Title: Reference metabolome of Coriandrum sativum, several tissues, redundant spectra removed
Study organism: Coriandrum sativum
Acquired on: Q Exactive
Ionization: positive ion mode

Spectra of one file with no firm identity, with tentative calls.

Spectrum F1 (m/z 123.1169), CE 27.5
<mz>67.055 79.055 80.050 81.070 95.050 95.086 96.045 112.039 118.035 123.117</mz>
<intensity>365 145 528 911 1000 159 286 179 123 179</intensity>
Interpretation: Tentative composition C9H15+. This spectrum alone may not be enough to confirm it.

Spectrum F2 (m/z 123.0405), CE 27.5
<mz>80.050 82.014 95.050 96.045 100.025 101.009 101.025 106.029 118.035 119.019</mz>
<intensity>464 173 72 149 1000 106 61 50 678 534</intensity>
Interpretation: Likely magnesium adduct ion: MgC4H7N2O+.

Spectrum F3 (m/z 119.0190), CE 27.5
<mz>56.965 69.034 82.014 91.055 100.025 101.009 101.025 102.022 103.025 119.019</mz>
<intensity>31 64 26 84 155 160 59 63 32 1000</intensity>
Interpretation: Likely magnesium adduct ion: MgC2H7O4+.

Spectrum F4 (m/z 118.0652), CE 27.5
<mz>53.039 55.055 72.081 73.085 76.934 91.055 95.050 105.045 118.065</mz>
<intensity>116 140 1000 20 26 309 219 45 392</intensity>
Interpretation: Tentative composition C8H8N+. Much of the strong signal is not assigned to this ion.

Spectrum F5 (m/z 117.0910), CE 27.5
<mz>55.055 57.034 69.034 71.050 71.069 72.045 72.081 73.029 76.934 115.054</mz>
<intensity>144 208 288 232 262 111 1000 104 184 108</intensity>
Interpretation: Ion C6H13O2+, likely [M+H]+ of C6H12O2; structure open. Much of the strong signal is not assigned to this ion.

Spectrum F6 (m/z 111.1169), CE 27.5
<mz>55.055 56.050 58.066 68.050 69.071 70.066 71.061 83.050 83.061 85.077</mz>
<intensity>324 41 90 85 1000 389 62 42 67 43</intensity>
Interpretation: Neutral losses: C3H6 to 69.071, C4H8 to 55.055. Fragments with one fitting formula: 69.071 C5H9+.

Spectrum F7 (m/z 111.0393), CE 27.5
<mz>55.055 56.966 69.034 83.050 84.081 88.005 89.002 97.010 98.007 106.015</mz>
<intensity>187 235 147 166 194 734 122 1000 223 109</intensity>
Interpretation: Not annotated.

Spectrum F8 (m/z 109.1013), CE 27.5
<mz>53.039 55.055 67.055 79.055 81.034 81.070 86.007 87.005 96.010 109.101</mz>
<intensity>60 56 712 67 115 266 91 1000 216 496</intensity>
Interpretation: Ion formula C8H13+; adduct and structure open.

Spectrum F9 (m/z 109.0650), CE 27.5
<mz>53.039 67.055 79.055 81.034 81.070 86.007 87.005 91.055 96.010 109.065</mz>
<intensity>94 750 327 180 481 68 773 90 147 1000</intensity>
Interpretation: Ion formula C7H9O+; adduct and structure open.
Possible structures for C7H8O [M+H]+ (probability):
  Benzyl alcohol, OCc1ccccc1, p=7%
  2-propenylfuran, CC=Cc1ccco1, p=4%
  none of these, p=89%
Annotated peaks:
  109.065 C7H9O+ (precursor)
  91.055 C7H7+ loss of H2O
  81.070 C6H9+ loss of CO
  81.034 C5H5O+ loss of C2H4
  79.055 C6H7+ loss of CH2O
  67.055 C5H7+ loss of C2H2O
  53.039 C4H5+ loss of C3H4O

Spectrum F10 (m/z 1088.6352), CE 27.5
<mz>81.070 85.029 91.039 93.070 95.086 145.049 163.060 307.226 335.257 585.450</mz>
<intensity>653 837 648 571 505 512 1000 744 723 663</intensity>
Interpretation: Fragments with one fitting formula: 95.086 C7H11+, 93.070 C7H9+, 91.039 C3H7O3+, 85.029 C4H5O2+, 81.070 C6H9+.

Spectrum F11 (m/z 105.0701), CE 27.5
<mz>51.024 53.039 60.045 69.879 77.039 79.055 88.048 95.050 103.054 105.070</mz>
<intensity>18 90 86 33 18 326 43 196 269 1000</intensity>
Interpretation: Tentative composition C8H9+. This spectrum alone may not be enough to confirm it.

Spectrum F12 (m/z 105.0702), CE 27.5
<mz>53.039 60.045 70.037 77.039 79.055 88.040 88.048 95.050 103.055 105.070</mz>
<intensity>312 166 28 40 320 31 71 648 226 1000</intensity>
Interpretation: Ion formula C8H9+; adduct and structure open.

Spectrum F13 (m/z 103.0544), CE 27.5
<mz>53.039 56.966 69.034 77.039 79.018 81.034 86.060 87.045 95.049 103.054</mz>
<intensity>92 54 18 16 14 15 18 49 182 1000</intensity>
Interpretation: Tentative composition C8H7+. This spectrum alone may not be enough to confirm it.

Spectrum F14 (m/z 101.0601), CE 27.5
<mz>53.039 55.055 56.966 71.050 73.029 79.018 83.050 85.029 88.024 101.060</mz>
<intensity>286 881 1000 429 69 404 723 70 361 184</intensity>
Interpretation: Tentative composition C5H9O2+.
Annotated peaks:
  101.060 C5H9O2+ (precursor)
  85.029 C4H5O2+ loss of CH4
  83.050 C5H7O+ loss of H2O
  73.029 C3H5O2+ loss of C2H4
  71.050 C4H7O+ loss of CH2O
  55.055 C4H7+ loss of CH2O2
  53.039 C4H5+ loss of CH4O2

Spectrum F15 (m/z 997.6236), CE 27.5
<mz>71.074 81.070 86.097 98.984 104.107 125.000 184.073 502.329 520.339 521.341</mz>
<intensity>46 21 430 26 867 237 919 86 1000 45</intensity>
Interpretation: Fragments with one fitting formula: 104.107 C5H14NO+, 86.097 C5H12N+. Commonly read as 104.107 (choline), though other structures fit.

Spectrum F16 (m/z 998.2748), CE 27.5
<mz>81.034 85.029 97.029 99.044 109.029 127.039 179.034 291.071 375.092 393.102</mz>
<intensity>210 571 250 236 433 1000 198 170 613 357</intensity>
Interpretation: Fragments with one fitting formula: 127.039 C6H7O3+, 109.029 C6H5O2+, 99.044 C5H7O2+, 97.029 C5H5O2+, 85.029 C4H5O2+, 81.034 C5H5O+.

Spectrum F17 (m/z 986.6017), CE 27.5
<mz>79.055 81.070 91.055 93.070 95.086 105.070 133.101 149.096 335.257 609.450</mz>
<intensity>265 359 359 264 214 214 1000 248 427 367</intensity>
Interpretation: Fragments with one fitting formula: 133.101 C10H13+, 105.070 C8H9+, 95.086 C7H11+, 93.070 C7H9+, 91.055 C7H7+, 81.070 C6H9+, 79.055 C6H7+. Commonly read as 91.055 (benzyl or tropylium), though other structures fit.

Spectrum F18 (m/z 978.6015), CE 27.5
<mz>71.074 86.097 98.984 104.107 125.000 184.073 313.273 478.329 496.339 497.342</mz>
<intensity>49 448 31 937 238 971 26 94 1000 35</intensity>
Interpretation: Fragments with one fitting formula: 104.107 C5H14NO+, 86.097 C5H12N+. Commonly read as 104.107 (choline), though other structures fit.

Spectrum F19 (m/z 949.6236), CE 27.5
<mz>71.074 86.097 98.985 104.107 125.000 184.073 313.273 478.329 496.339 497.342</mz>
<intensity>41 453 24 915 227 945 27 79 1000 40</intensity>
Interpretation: Fragments with one fitting formula: 104.107 C5H14NO+, 86.097 C5H12N+. Commonly read as 104.107 (choline), though other structures fit.

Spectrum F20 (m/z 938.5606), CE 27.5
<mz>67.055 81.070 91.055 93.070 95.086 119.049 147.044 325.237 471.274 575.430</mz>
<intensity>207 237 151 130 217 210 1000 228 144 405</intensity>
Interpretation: Fragments with one fitting formula: 95.086 C7H11+, 93.070 C7H9+, 91.055 C7H7+, 81.070 C6H9+, 67.055 C5H7+. Commonly read as 91.055 (benzyl or tropylium), though other structures fit.

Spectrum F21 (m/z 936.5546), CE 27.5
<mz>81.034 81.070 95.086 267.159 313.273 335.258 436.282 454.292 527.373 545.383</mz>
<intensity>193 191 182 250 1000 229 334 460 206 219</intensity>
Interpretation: Fragments with one fitting formula: 95.086 C7H11+, 81.070 C6H9+, 81.034 C5H5O+.

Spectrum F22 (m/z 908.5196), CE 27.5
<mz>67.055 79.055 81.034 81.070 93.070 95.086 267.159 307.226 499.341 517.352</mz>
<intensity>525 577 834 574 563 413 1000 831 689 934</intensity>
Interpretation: Fragments with one fitting formula: 95.086 C7H11+, 93.070 C7H9+, 81.070 C6H9+, 81.034 C5H5O+, 79.055 C6H7+, 67.055 C5H7+. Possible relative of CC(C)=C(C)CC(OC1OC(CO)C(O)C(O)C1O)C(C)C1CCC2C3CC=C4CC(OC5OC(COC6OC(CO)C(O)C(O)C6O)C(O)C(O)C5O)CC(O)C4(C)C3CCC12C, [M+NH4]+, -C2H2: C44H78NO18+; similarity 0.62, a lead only.

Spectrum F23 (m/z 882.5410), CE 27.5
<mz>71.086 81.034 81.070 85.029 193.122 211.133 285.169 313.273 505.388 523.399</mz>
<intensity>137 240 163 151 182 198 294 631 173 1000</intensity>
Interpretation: Ion C43H80NO17+, likely [M+NH4]+ of C43H76O17; structure open.
Annotated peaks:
  523.399 C31H55O6+
  505.388 C31H53O5+
  313.273 C19H37O3+
  285.169 C15H25O5+
  211.133 C12H19O3+
  193.122 C12H17O2+
  85.029 C4H5O2+
  81.070 C6H9+
  81.034 C5H5O+
  71.086 C5H11+

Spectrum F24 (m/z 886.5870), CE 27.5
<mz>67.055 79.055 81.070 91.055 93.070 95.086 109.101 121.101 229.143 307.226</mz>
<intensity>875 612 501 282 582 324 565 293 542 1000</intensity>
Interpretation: Fragments with one fitting formula: 121.101 C9H13+, 109.101 C8H13+, 95.086 C7H11+, 93.070 C7H9+, 91.055 C7H7+, 81.070 C6H9+, 79.055 C6H7+, 67.055 C5H7+. Commonly read as 91.055 (benzyl or tropylium), though other structures fit.

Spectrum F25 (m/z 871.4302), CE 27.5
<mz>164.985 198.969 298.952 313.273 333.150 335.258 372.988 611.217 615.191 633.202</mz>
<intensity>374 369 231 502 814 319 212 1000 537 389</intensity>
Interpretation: Not annotated.

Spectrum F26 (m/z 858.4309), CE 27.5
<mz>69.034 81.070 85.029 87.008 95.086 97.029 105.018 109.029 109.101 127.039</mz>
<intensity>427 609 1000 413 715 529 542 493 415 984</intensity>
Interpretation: Fragments with one fitting formula: 127.039 C6H7O3+, 109.101 C8H13+, 109.029 C6H5O2+, 105.018 C3H5O4+, 97.029 C5H5O2+, 95.086 C7H11+, 87.008 C3H3O3+, 85.029 C4H5O2+, 81.070 C6H9+, 69.034 C4H5O+.

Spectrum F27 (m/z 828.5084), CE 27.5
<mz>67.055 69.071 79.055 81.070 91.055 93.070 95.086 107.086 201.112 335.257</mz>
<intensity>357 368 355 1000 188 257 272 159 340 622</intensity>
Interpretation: Tentative composition C43H74NO14+.
Annotated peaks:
  335.257 C21H35O3+
  201.112 C10H17O4+
  107.086 C8H11+
  95.086 C7H11+
  93.070 C7H9+
  91.055 C7H7+
  81.070 C6H9+
  79.055 C6H7+
  69.071 C5H9+
  67.055 C5H7+

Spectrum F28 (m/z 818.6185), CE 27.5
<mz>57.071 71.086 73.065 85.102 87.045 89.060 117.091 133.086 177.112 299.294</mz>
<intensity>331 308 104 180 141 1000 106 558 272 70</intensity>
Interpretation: Tentatively CCCCCCCCCCCCCCCOCCOCCOCCOCCOCCOCCOCCOCCOCCOCCOCCOCCOCCO or a related isomer (C41H84O14, [M+NH4]+).
Possible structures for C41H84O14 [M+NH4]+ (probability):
  CCCCCCCCCCCCCCCOCCOCCOCCOCCOCCOCCOCCOCCOCCOCCOCCOCCOCCO, p=51%
  none of these, p=49%
Annotated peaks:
  299.294 C19H39O2+
  177.112 C8H17O4+
  133.086 C6H13O3+
  117.091 C6H13O2+
  89.060 C4H9O2+
  87.045 C4H7O2+
  85.102 C6H13+
  73.065 C4H9O+
  71.086 C5H11+
  57.071 C4H9+

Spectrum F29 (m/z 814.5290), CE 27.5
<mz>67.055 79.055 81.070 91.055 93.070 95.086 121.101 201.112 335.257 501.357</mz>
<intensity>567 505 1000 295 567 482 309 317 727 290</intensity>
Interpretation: Fragments with one fitting formula: 121.101 C9H13+, 95.086 C7H11+, 93.070 C7H9+, 91.055 C7H7+, 81.070 C6H9+, 79.055 C6H7+, 67.055 C5H7+. Commonly read as 91.055 (benzyl or tropylium), though other structures fit.

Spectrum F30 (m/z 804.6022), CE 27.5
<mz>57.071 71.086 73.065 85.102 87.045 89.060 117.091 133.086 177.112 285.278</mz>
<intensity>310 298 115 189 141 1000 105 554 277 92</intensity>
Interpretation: Tentatively CCCCCCCCCCCCCCOCCOCCOCCOCCOCCOCCOCCOCCOCCOCCOCCOCCOCCO or a related isomer (C40H82O14, [M+NH4]+).
Possible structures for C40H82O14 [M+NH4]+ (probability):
  CCCCCCCCCCCCCCOCCOCCOCCOCCOCCOCCOCCOCCOCCOCCOCCOCCOCCO, p=51%
  none of these, p=49%
Annotated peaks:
  285.278 C18H37O2+
  177.112 C8H17O4+
  133.086 C6H13O3+
  117.091 C6H13O2+
  89.060 C4H9O2+
  87.045 C4H7O2+
  85.102 C6H13+
  73.065 C4H9O+
  71.086 C5H11+
  57.071 C4H9+

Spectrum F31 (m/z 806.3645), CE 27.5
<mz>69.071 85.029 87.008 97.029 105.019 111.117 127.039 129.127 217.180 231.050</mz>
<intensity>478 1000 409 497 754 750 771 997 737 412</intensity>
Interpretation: Fragments with one fitting formula: 129.127 C8H17O+, 127.039 C6H7O3+, 111.117 C8H15+, 105.019 C3H5O4+, 97.029 C5H5O2+, 87.008 C3H3O3+, 85.029 C4H5O2+, 69.071 C5H9+.

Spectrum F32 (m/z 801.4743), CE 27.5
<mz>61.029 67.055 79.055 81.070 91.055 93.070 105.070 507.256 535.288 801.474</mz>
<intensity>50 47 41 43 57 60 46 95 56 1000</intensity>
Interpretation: Fragments with one fitting formula: 105.070 C8H9+, 93.070 C7H9+, 91.055 C7H7+, 81.070 C6H9+, 79.055 C6H7+, 67.055 C5H7+, 61.029 C2H5O2+. Commonly read as 91.055 (benzyl or tropylium), though other structures fit.

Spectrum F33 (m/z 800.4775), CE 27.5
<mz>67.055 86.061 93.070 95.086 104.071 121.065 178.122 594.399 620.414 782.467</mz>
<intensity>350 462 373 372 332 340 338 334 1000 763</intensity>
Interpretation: Ion C41H70NO14+, likely [M+H]+ of C41H69NO14; structure open.
Annotated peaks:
  782.467 C41H68NO13+ loss of H2O
  594.399 C33H56NO8+
  178.122 C11H16NO+
  121.065 C8H9O+
  104.071 C4H10NO2+
  95.086 C7H11+
  93.070 C7H9+
  86.061 C4H8NO+
  67.055 C5H7+

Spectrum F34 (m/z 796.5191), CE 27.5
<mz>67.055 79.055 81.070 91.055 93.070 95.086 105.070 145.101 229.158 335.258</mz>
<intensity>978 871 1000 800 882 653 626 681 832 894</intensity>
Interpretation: Fragments with one fitting formula: 145.101 C11H13+, 105.070 C8H9+, 95.086 C7H11+, 93.070 C7H9+, 91.055 C7H7+, 81.070 C6H9+, 79.055 C6H7+, 67.055 C5H7+. Commonly read as 91.055 (benzyl or tropylium), though other structures fit.
